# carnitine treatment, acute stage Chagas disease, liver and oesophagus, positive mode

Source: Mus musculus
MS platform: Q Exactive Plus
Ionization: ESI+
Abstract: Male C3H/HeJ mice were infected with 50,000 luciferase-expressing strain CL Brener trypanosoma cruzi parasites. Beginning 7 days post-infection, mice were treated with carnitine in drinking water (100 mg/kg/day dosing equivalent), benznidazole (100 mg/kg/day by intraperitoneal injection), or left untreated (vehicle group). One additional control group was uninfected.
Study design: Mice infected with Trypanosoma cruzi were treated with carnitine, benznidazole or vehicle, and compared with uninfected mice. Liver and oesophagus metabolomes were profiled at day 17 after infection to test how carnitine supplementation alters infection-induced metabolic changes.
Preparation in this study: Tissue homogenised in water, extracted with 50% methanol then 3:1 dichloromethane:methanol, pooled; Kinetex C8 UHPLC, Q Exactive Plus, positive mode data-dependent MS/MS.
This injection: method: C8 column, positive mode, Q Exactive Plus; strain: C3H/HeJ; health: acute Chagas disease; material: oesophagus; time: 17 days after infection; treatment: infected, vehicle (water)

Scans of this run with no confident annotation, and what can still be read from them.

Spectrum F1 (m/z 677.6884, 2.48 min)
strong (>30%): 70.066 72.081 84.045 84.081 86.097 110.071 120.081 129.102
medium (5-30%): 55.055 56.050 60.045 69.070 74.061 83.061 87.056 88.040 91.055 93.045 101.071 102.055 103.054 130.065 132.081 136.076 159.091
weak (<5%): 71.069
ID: By mass alone: 159.091 C10H11N2+, 132.081 C9H10N+, 130.065 C9H8N+, 120.081 C8H10N+, 110.071 C5H8N3+, 103.054 C8H7+, 102.055 C4H8NO2+, 101.071 C4H9N2O+, 93.045 C5H5N2+, 91.055 C7H7+, 88.040 C3H6NO2+, 87.056 C3H7N2O+, 86.097 C5H12N+, 84.081 C5H10N+, 84.045 C4H6NO+, 83.061 C4H7N2+, 74.061 C3H8NO+, 72.081 C4H10N+, 70.066 C4H8N+, 69.070 C5H9+, 60.045 C2H6NO+, 56.050 C3H6N+, 55.055 C4H7+. Commonly read as 120.081 (phenylalanine immonium), 110.071 (histidine immonium), 86.097 (leucine or isoleucine immonium), though other structures fit. Tentative formulas, best first: C44H89N2O2+ 0.19. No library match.

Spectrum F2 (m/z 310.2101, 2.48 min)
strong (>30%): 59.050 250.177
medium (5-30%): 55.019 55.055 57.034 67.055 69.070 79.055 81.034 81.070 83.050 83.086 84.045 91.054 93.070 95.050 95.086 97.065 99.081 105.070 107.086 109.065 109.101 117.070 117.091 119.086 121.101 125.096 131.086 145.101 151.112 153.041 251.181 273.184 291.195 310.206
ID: By mass alone: 109.101 C8H13+, 109.065 C7H9O+, 107.086 C8H11+, 105.070 C8H9+, 99.081 C6H11O+, 97.065 C6H9O+, 95.086 C7H11+, 95.050 C6H7O+, 93.070 C7H9+, 91.054 C7H7+, 84.045 C4H6NO+, 83.086 C6H11+, 83.050 C5H7O+, 81.070 C6H9+, 81.034 C5H5O+, 79.055 C6H7+, 69.070 C5H9+, 67.055 C5H7+, 59.050 C3H7O+, 57.034 C3H5O+, 55.055 C4H7+, 55.019 C3H3O+. Formula: undetermined. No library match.

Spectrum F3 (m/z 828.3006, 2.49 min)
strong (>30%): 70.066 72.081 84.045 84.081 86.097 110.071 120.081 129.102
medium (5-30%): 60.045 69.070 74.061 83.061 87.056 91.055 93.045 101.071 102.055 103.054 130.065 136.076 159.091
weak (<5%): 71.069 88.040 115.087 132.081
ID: By mass alone: 130.065 C9H8N+, 120.081 C8H10N+, 110.071 C5H8N3+, 103.054 C8H7+, 102.055 C4H8NO2+, 101.071 C4H9N2O+, 93.045 C5H5N2+, 91.055 C7H7+, 87.056 C3H7N2O+, 86.097 C5H12N+, 84.081 C5H10N+, 84.045 C4H6NO+, 83.061 C4H7N2+, 74.061 C3H8NO+, 72.081 C4H10N+, 70.066 C4H8N+, 69.070 C5H9+, 60.045 C2H6NO+. Commonly read as 120.081 (phenylalanine immonium), 110.071 (histidine immonium), 86.097 (leucine or isoleucine immonium), though other structures fit. Formula: undetermined. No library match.

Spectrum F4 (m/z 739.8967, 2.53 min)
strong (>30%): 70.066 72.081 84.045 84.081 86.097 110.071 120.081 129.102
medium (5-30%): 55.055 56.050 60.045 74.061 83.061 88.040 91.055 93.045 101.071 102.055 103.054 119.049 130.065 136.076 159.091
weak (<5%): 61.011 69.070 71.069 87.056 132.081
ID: By mass alone: 159.091 C10H11N2+, 130.065 C9H8N+, 120.081 C8H10N+, 110.071 C5H8N3+, 103.054 C8H7+, 102.055 C4H8NO2+, 101.071 C4H9N2O+, 93.045 C5H5N2+, 91.055 C7H7+, 88.040 C3H6NO2+, 86.097 C5H12N+, 84.081 C5H10N+, 84.045 C4H6NO+, 83.061 C4H7N2+, 74.061 C3H8NO+, 72.081 C4H10N+, 70.066 C4H8N+, 60.045 C2H6NO+, 56.050 C3H6N+, 55.055 C4H7+. Commonly read as 130.065 (indole methylene), 120.081 (phenylalanine immonium), 110.071 (histidine immonium), though other structures fit. Formula: undetermined. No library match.

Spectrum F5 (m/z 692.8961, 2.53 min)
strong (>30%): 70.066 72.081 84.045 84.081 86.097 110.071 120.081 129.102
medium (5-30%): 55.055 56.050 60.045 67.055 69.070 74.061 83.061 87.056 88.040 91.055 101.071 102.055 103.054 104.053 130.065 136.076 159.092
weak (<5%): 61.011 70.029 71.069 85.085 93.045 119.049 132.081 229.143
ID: By mass alone: 159.092 C10H11N2+, 130.065 C9H8N+, 120.081 C8H10N+, 110.071 C5H8N3+, 103.054 C8H7+, 102.055 C4H8NO2+, 101.071 C4H9N2O+, 91.055 C7H7+, 88.040 C3H6NO2+, 87.056 C3H7N2O+, 86.097 C5H12N+, 84.081 C5H10N+, 84.045 C4H6NO+, 83.061 C4H7N2+, 74.061 C3H8NO+, 72.081 C4H10N+, 70.066 C4H8N+, 69.070 C5H9+, 67.055 C5H7+, 60.045 C2H6NO+, 56.050 C3H6N+, 55.055 C4H7+. Commonly read as 120.081 (phenylalanine immonium), 110.071 (histidine immonium), 86.097 (leucine or isoleucine immonium), though other structures fit. Formula: undetermined. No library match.

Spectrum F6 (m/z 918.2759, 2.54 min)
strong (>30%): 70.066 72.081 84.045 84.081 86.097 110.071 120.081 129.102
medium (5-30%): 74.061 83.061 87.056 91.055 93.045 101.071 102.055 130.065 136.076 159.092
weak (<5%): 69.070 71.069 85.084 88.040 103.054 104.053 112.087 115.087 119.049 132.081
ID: By mass alone: 159.092 C10H11N2+, 130.065 C9H8N+, 120.081 C8H10N+, 110.071 C5H8N3+, 102.055 C4H8NO2+, 101.071 C4H9N2O+, 93.045 C5H5N2+, 91.055 C7H7+, 87.056 C3H7N2O+, 86.097 C5H12N+, 84.081 C5H10N+, 84.045 C4H6NO+, 83.061 C4H7N2+, 74.061 C3H8NO+, 72.081 C4H10N+, 70.066 C4H8N+. Commonly read as 120.081 (phenylalanine immonium), 110.071 (histidine immonium), 86.097 (leucine or isoleucine immonium), though other structures fit. Formula: undetermined. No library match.

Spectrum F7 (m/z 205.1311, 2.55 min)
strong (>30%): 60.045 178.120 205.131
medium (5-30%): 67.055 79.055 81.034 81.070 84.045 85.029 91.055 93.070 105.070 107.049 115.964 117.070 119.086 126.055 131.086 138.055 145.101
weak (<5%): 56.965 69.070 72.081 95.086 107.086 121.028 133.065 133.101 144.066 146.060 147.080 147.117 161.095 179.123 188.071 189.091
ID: Composition C10H18N2NaO+; not identified further. This scan alone may not settle the call. Confidence 0.93.
Peak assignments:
205.131: C10H18N2NaO+ precursor
178.120: C9H17NNaO+ (loss of HCN)
133.101: C10H13+ (loss of H5N2NaO)
131.086: C10H11+ (loss of H7N2NaO)
119.086: C9H11+ (loss of CH7N2NaO)
117.070: C9H9+ (loss of CH9N2NaO)
107.086: C8H11+ (loss of C2H7N2NaO)
107.049: C7H7O+ (loss of C3H11N2Na)
105.070: C8H9+
95.086: C7H11+
93.070: C7H9+
91.055: C7H7+
84.045: C4H6NO+
81.070: C6H9+
81.034: C5H5O+
79.055: C6H7+
72.081: C4H10N+
69.070: C5H9+
67.055: C5H7+
60.045: C2H6NO+

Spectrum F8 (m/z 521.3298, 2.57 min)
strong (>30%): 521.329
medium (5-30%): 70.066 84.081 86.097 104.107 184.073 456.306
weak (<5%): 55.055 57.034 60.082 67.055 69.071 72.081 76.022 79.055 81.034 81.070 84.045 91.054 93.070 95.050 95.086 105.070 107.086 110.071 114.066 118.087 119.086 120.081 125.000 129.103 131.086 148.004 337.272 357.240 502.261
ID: By mass alone: 131.086 C10H11+, 129.103 C6H13N2O+, 120.081 C8H10N+, 119.086 C9H11+, 118.087 C5H12NO2+, 114.066 C4H8N3O+, 110.071 C5H8N3+, 107.086 C8H11+, 105.070 C8H9+, 104.107 C5H14NO+, 95.086 C7H11+, 95.050 C6H7O+, 93.070 C7H9+, 91.054 C7H7+, 86.097 C5H12N+, 84.081 C5H10N+, 84.045 C4H6NO+, 81.070 C6H9+, 81.034 C5H5O+, 79.055 C6H7+, 72.081 C4H10N+, 70.066 C4H8N+, 69.071 C5H9+, 67.055 C5H7+, 60.082 C3H10N+, 57.034 C3H5O+, 55.055 C4H7+. Commonly read as 120.081 (phenylalanine immonium), 110.071 (histidine immonium), 104.107 (choline), though other structures fit. Formula: undetermined. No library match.

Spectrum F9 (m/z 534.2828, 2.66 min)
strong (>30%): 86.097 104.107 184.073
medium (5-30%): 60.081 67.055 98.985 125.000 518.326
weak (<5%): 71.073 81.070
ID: By mass alone: 104.107 C5H14NO+, 86.097 C5H12N+, 67.055 C5H7+, 60.081 C3H10N+. Commonly read as 104.107 (choline), though other structures fit. Tentative formulas, best first: C25H45NO9P+ 0.49. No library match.

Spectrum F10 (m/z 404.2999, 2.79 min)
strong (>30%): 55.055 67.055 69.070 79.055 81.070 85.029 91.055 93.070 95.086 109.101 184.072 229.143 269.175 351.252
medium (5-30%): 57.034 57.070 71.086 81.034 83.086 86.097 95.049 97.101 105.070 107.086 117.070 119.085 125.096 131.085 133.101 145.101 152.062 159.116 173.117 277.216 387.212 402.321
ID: Tentative formulas, best first: C21H42NO6+ 0.64. If C21H42NO6+: main product ions: 351.252 C21H35O4+, 277.216 C18H29O2+, 229.143 C12H21O4+, 159.116 C12H15+, 145.101 C11H13+, 133.101 C10H13+, 131.085 C10H11+, 125.096 C8H13O+, 119.085 C9H11+, 117.070 C9H9+, 109.101 C8H13+, 107.086 C8H11+, 105.070 C8H9+, 97.101 C7H13+, 95.086 C7H11+, 95.049 C6H7O+, 93.070 C7H9+, 91.055 C7H7+, 85.029 C4H5O2+, 83.086 C6H11+, 81.070 C6H9+, 81.034 C5H5O+, 79.055 C6H7+, 71.086 C5H11+, 69.070 C5H9+, 67.055 C5H7+, 57.070 C4H9+, 57.034 C3H5O+, 55.055 C4H7+. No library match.

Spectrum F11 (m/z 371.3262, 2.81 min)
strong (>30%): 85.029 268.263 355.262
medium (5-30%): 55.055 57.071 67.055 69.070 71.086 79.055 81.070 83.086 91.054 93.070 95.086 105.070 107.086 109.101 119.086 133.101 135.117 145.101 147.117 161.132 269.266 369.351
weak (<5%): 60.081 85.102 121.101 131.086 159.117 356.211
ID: Ion formula probably C21H43N2O3+. Confidence 0.81.
Peak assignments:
268.263: C17H34NO+
161.132: C12H17+
159.117: C12H15+
147.117: C11H15+
145.101: C11H13+
135.117: C10H15+
133.101: C10H13+
131.086: C10H11+
121.101: C9H13+
119.086: C9H11+
109.101: C8H13+
107.086: C8H11+
105.070: C8H9+
95.086: C7H11+
93.070: C7H9+
91.054: C7H7+
85.102: C6H13+
85.029: C4H5O2+
83.086: C6H11+
81.070: C6H9+
79.055: C6H7+
71.086: C5H11+
69.070: C5H9+
67.055: C5H7+
60.081: C3H10N+
57.071: C4H9+
55.055: C4H7+

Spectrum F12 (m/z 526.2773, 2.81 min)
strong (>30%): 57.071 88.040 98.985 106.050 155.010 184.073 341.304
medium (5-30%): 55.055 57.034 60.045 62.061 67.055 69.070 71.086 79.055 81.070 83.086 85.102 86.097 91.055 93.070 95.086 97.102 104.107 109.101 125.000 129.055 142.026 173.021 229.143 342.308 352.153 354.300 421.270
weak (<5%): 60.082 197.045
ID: Tentative formulas, best first: C23H45NO10P+ 0.77; C28H41NNaO7+ 0.11. If C23H45NO10P+: peaks explained: 421.270 C21H42O6P+, 354.300 C21H40NO3+, 352.153 C14H27NO7P+, 341.304 C21H41O3+, 229.143 C12H21O4+, 197.045 C9H9O5+, 184.073 C5H15NO4P+, 173.021 C3H10O6P+, 155.010 C3H8O5P+, 142.026 C2H9NO4P+, 129.055 C6H9O3+, 125.000 C2H6O4P+, 109.101 C8H13+, 106.050 C3H8NO3+, 104.107 C5H14NO+, 98.985 H4O4P+, 97.102 C7H13+, 95.086 C7H11+, 93.070 C7H9+, 91.055 C7H7+, 88.040 C3H6NO2+, 86.097 C5H12N+, 85.102 C6H13+, 83.086 C6H11+, 81.070 C6H9+, 79.055 C6H7+, 71.086 C5H11+, 69.070 C5H9+, 67.055 C5H7+, 62.061 C2H8NO+, 60.082 C3H10N+, 60.045 C2H6NO+, 57.071 C4H9+, 57.034 C3H5O+, 55.055 C4H7+. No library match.

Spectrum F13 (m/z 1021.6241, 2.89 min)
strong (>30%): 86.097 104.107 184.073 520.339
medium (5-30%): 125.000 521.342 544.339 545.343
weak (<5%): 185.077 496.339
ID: By mass alone: 104.107 C5H14NO+, 86.097 C5H12N+. Commonly read as 104.107 (choline), though other structures fit. Formula: undetermined. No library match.

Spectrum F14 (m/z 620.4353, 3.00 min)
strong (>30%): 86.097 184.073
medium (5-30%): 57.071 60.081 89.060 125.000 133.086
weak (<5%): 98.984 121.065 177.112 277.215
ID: By mass alone: 89.060 C4H9O2+, 86.097 C5H12N+, 60.081 C3H10N+, 57.071 C4H9+. Formula: undetermined. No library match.

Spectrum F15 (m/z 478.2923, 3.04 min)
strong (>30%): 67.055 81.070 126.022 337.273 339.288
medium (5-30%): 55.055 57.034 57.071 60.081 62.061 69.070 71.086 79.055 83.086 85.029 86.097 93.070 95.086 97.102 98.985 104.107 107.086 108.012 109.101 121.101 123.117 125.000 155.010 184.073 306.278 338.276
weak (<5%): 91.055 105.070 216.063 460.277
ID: Ion formula probably C23H45NO7P+. Likely class: Glycerophospholipids. Confidence 0.77.
Peak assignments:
337.273: C21H37O3+
216.063: C5H15NO6P+
184.073: C5H15NO4P+
155.010: C3H8O5P+
125.000: C2H6O4P+
123.117: C9H15+
121.101: C9H13+
109.101: C8H13+
107.086: C8H11+
105.070: C8H9+
104.107: C5H14NO+
98.985: H4O4P+
97.102: C7H13+
95.086: C7H11+
93.070: C7H9+
91.055: C7H7+
86.097: C5H12N+
85.029: C4H5O2+
83.086: C6H11+
81.070: C6H9+
79.055: C6H7+
71.086: C5H11+
69.070: C5H9+
67.055: C5H7+
62.061: C2H8NO+
60.081: C3H10N+
57.071: C4H9+
57.034: C3H5O+
55.055: C4H7+

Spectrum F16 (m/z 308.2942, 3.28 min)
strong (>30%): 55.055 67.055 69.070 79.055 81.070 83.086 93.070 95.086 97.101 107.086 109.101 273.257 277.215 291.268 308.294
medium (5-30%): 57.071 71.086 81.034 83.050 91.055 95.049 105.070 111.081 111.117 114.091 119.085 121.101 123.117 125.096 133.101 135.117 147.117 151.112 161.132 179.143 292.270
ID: Tentatively the lipid FA 20:2 amide (C20H37NO, [M+H]+). Confidence 0.58.
Peak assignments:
308.294: C20H38NO+ precursor
291.268: C20H35O+ (loss of NH3)
273.257: C20H33+ (loss of H2O + NH3)
179.143: C12H19O+
161.132: C12H17+
151.112: C10H15O+
147.117: C11H15+
135.117: C10H15+
133.101: C10H13+
125.096: C8H13O+
123.117: C9H15+
121.101: C9H13+
119.085: C9H11+
114.091: C6H12NO+
111.117: C8H15+
111.081: C7H11O+
109.101: C8H13+
107.086: C8H11+
105.070: C8H9+
97.101: C7H13+
95.086: C7H11+
95.049: C6H7O+
93.070: C7H9+
91.055: C7H7+
83.086: C6H11+
83.050: C5H7O+
81.070: C6H9+
81.034: C5H5O+
79.055: C6H7+
71.086: C5H11+
69.070: C5H9+
67.055: C5H7+
57.071: C4H9+
55.055: C4H7+
